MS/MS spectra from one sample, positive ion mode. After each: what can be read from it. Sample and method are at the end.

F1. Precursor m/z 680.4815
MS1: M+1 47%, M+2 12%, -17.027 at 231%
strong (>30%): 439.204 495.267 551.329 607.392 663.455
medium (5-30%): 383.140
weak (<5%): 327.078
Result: [M+NH4]+ of C42H63O4P, probably Tris(2,4-di-tert-butylphenyl)phosphate, CC(C)(C)c1ccc(OP(=O)(Oc2ccc(C(C)(C)C)cc2C(C)(C)C)Oc2ccc(C(C)(C)C)cc2C(C)(C)C)c(C(C)(C)C)c1. Likely class: Organic phosphoric acids and derivatives. Confidence 0.72. RT = 5.9 min Energy setting: 30.
Peak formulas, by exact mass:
  663.455: C42H64O4P+
  607.392: C38H56O4P+
  551.329: C34H48O4P+
  495.267: C30H40O4P+
  439.204: C26H32O4P+
  383.140: C22H24O4P+
Candidates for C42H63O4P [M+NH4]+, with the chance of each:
  Tris(2,4-di-tert-butylphenyl)phosphate, CC(C)(C)c1ccc(OP(=O)(Oc2ccc(C(C)(C)C)cc2C(C)(C)C)Oc2ccc(C(C)(C)C)cc2C(C)(C)C)c(C(C)(C)C)c1: 0.72
  tris(3,5-ditert-butylphenyl) phosphate, CC(C)(C)c1cc(OP(=O)(Oc2cc(C(C)(C)C)cc(C(C)(C)C)c2)Oc2cc(C(C)(C)C)cc(C(C)(C)C)c2)cc(C(C)(C)C)c1: 0.04
  something else: 0.24

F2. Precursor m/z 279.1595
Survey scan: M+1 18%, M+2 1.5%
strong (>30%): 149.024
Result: Tentatively Dibutyl phthalate, CCCCOC(=O)c1ccccc1C(=O)OCCCC or a related isomer (C16H22O4, [M+H]+). Likely class: Benzene and substituted derivatives. Confidence 0.61. RT = 5.9 min Energy setting: 30.
Peak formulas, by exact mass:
  149.024: C8H5O3+
Candidates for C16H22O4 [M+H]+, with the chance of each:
  Dibutyl phthalate, CCCCOC(=O)c1ccccc1C(=O)OCCCC: 0.48
  Diisobutyl phthalate, CC(C)COC(=O)c1ccccc1C(=O)OCC(C)C: 0.07
  Octyl hydrogen phthalate, CCCCCCCCOC(=O)c1ccccc1C(=O)O: 0.06
  Butyl isobutyl phthalate, CCCCOC(=O)c1ccccc1C(=O)OCC(C)C: 0.03
  something else: 0.36

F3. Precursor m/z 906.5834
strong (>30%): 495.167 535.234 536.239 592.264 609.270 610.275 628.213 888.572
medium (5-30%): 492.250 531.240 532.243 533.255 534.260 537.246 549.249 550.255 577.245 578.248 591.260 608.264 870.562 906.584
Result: Precursor loses H2O to 888.572, 2 H2O to 870.562. RT = 5.6 min Energy setting: 30.

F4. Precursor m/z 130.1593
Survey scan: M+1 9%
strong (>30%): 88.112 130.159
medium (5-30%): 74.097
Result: Composition C8H20N+; not identified further. Likely class: Organonitrogen compounds. Confidence 1.00. RT = 5.5 min Energy setting: 30.
Peak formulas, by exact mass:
  130.159: C8H20N+ (precursor)
  88.112: C5H14N+
  74.097: C4H12N+

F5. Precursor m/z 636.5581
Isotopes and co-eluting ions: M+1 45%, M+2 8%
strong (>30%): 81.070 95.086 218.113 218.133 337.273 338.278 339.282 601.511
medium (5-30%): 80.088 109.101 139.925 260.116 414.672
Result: Small ions: 95.086 C7H11+, 81.070 C6H9+. RT = 5.8 min Energy setting: 30.

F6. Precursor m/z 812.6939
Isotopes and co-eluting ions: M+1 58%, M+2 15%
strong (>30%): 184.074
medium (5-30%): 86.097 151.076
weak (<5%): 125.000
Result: Small ions: 151.076 C9H11O2+, 86.097 C5H12N+. RT = 5.8 min Energy setting: 30.

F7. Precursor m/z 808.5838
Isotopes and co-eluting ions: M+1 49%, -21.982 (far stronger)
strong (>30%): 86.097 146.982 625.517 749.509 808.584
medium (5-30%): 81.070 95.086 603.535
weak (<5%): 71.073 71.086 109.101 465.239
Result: Likely formula C44H84NO8P ([M+Na]+, ion C44H84NNaO8P+). Likely class: Glycerophospholipids. Confidence 0.72. RT = 5.6 min Energy setting: 30.
Peak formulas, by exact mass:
  808.584: C44H84NNaO8P+ (precursor)
  749.509: C41H75NaO8P+
  603.535: C39H71O4+
  465.239: C23H39NaO6P+
  146.982: C2H5NaO4P+
  109.101: C8H13+
  95.086: C7H11+
  86.097: C5H12N+
  81.070: C6H9+

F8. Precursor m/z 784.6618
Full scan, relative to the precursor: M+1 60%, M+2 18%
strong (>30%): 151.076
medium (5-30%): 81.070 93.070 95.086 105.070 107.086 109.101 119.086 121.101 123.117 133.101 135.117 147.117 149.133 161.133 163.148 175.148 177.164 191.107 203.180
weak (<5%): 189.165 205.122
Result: Best ion formula, uncertain: C53H86NO3+. Confidence 0.58. RT = 5.7 min Energy setting: 30.
Peak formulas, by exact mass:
  205.122: C13H17O2+
  203.180: C15H23+
  191.107: C12H15O2+
  189.165: C14H21+
  177.164: C13H21+
  175.148: C13H19+
  163.148: C12H19+
  161.133: C12H17+
  151.076: C9H11O2+
  149.133: C11H17+
  147.117: C11H15+
  135.117: C10H15+
  133.101: C10H13+
  123.117: C9H15+
  119.086: C9H11+
  109.101: C8H13+
  107.086: C8H11+
  105.070: C8H9+
  95.086: C7H11+
  93.070: C7H9+
  81.070: C6H9+

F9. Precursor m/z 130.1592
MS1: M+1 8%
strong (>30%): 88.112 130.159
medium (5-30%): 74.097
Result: Composition C8H20N+; not identified further. Likely class: Organonitrogen compounds. Confidence 1.00. RT = 5.6 min Energy setting: 30.
Peak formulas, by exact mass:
  130.159: C8H20N+ (precursor)
  88.112: C5H14N+
  74.097: C4H12N+

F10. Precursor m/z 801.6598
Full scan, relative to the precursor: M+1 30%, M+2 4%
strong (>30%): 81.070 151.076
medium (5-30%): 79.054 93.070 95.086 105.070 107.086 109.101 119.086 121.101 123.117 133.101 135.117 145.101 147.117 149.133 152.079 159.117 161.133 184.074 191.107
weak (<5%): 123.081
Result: Small ions: 161.133 C12H17+, 159.117 C12H15+, 151.076 C9H11O2+, 149.133 C11H17+, 147.117 C11H15+, 145.101 C11H13+, 135.117 C10H15+, 133.101 C10H13+, 123.117 C9H15+, 119.086 C9H11+, 109.101 C8H13+, 107.086 C8H11+, 105.070 C8H9+, 95.086 C7H11+, 93.070 C7H9+, 81.070 C6H9+, 79.054 C6H7+. RT = 5.7 min Energy setting: 30.

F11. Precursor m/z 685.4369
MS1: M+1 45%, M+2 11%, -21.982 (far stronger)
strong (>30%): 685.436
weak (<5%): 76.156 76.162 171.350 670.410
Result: Composition C42H63NaO4P+; not identified further. This ion alone may not settle the call. RT = 5.9 min Energy setting: 30.

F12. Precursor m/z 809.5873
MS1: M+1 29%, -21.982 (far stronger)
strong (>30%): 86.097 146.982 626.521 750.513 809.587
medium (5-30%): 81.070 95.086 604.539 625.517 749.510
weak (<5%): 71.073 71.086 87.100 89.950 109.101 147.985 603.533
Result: Tentatively the lipid PC 36:2 (C44H84NO8P, [M+Na]+). The selected precursor is its M+1 isotope peak. Confidence 0.67. RT = 5.6 min Energy setting: 30.

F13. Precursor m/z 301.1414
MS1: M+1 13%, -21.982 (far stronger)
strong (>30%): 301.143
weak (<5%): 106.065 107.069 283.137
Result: Composition C16H22NaO4+; not identified further. This ion alone may not settle the call. RT = 5.7 min Energy setting: 30.

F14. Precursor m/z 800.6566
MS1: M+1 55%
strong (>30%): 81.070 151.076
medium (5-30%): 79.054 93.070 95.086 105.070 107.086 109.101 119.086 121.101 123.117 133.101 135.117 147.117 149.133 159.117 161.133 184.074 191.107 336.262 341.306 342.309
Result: Small ions: 161.133 C12H17+, 159.117 C12H15+, 151.076 C9H11O2+, 149.133 C11H17+, 147.117 C11H15+, 135.117 C10H15+, 133.101 C10H13+, 123.117 C9H15+, 119.086 C9H11+, 109.101 C8H13+, 107.086 C8H11+, 105.070 C8H9+, 95.086 C7H11+, 93.070 C7H9+, 81.070 C6H9+, 79.054 C6H7+. RT = 5.6 min Energy setting: 30.

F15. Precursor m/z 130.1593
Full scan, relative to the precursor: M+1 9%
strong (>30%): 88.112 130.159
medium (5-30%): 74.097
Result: Composition C8H20N+; not identified further. Likely class: Organonitrogen compounds. Confidence 1.00. RT = 5.5 min Energy setting: 30.
Peak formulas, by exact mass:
  130.159: C8H20N+ (precursor)
  88.112: C5H14N+
  74.097: C4H12N+

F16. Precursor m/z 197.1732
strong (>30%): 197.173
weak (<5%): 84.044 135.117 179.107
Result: Composition C12H22NO+; not identified further. The selected precursor is its M+1 isotope peak. RT = 5.6 min Energy setting: 30.

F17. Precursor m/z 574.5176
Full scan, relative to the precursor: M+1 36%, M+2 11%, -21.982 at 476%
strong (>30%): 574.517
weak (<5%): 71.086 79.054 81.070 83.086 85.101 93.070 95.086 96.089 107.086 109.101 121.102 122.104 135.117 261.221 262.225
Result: Tentatively the lipid Cer 35:1;O2 (C35H69NO3, [M+Na]+). This ion alone may not settle the call. Confidence 0.57. RT = 5.9 min Energy setting: 30.
Peak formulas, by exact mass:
  574.517: C35H69NNaO3+ (precursor)
  135.117: C10H15+
  109.101: C8H13+
  107.086: C8H11+
  95.086: C7H11+
  93.070: C7H9+
  85.101: C6H13+
  83.086: C6H11+
  81.070: C6H9+
  79.054: C6H7+
  71.086: C5H11+

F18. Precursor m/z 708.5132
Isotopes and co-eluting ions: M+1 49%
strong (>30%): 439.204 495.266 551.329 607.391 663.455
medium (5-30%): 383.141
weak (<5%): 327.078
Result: Precursor loses C2H7N to 663.455. Tentative formulas, best first: C44H71NO4P+ 0.20. RT = 5.9 min Energy setting: 30.

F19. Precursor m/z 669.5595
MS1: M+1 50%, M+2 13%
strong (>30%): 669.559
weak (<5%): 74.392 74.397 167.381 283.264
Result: Composition C45H74NaO2+; not identified further. This ion alone may not settle the call. RT = 5.7 min Energy setting: 30.

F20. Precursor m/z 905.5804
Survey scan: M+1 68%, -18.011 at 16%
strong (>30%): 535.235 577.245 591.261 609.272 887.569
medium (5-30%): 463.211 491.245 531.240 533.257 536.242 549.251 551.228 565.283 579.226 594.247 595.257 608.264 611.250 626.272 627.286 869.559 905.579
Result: Best ion formula, uncertain: C55H77N4O7+. Confidence 0.52. RT = 5.5 min Energy setting: 30.
Peak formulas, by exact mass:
  905.579: C55H77N4O7+ (precursor)
  887.569: C55H75N4O6+
  869.559: C55H73N4O5+
  611.250: C34H35N4O7+
  609.272: C35H37N4O6+
  608.264: C37H38NO7+
  595.257: C34H35N4O6+
  591.261: C35H35N4O5+
  579.226: C33H31N4O6+
  577.245: C34H33N4O5+
  549.251: C33H33N4O4+
  536.242: C32H32N4O4+•
  535.235: C32H31N4O4+
  533.257: C35H35NO4+•
  491.245: C31H31N4O2+
  463.211: C28H31O6+

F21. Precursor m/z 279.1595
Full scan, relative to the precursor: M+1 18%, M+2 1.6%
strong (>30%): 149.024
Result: Tentatively Dibutyl phthalate, CCCCOC(=O)c1ccccc1C(=O)OCCCC or a related isomer (C16H22O4, [M+H]+). Likely class: Benzene and substituted derivatives. Confidence 0.61. RT = 5.7 min Energy setting: 30.
Peak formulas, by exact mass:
  149.024: C8H5O3+
Candidates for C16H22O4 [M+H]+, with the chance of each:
  Dibutyl phthalate, CCCCOC(=O)c1ccccc1C(=O)OCCCC: 0.48
  Diisobutyl phthalate, CC(C)COC(=O)c1ccccc1C(=O)OCC(C)C: 0.07
  Octyl hydrogen phthalate, CCCCCCCCOC(=O)c1ccccc1C(=O)O: 0.05
  something else: 0.40

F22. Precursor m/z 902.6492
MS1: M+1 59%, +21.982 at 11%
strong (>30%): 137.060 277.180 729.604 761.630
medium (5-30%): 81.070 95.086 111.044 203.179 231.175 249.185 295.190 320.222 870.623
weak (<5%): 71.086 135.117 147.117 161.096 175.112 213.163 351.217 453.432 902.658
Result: Precursor loses CH4O to 870.623, C2H8NO4P to 761.630. Small ions: 137.060 C8H9O2+, 111.044 C6H7O2+, 95.086 C7H11+, 81.070 C6H9+. RT = 5.6 min Energy setting: 30.

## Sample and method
Sample origin: Arabidopsis thaliana
Acquired on: Thermo Q Exactive HF hybrid Orbitrap
Method: lipidomics, CSH C18, positive mode
Material: plant tissue
Data set: Arabidopsis Nit1 knockout metabolomics
Repository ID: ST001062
